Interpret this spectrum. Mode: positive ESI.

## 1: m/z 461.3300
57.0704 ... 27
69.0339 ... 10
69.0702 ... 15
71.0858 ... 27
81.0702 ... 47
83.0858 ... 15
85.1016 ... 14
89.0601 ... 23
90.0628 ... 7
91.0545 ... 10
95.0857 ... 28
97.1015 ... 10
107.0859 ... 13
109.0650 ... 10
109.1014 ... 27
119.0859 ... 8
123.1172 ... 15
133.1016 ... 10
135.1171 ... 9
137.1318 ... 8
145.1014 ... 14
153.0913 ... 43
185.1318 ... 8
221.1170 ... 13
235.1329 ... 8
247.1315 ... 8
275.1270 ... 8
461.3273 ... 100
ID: Small ions: 145.1014 C11H13+, 135.1171 C10H15+, 133.1016 C10H13+, 123.1172 C9H15+, 119.0859 C9H11+, 109.1014 C8H13+, 109.0650 C7H9O+, 107.0859 C8H11+, 97.1015 C7H13+, 95.0857 C7H11+, 91.0545 C7H7+, 89.0601 C4H9O2+, 85.1016 C6H13+, 83.0858 C6H11+, 81.0702 C6H9+, 71.0858 C5H11+, 69.0702 C5H9+, 69.0339 C4H5O+, 57.0704 C4H9+. Ranked ion formulas (unconfirmed): C25H49O5S+ (score 0.49, explains 100%). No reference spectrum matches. It comes off at 463 s.

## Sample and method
Organism: Homo sapiens
Instrument: Q Exactive
Preparation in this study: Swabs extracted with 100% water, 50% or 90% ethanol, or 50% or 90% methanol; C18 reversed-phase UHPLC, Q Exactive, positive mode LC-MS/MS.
This injection: method: C18 RP-UHPLC Q Exactive positive; extract: 50% ethanol; material: feces; swab type: S2
Title: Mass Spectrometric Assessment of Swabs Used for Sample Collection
Tags: Swab, metabolomics, GNPS, feces
Accession: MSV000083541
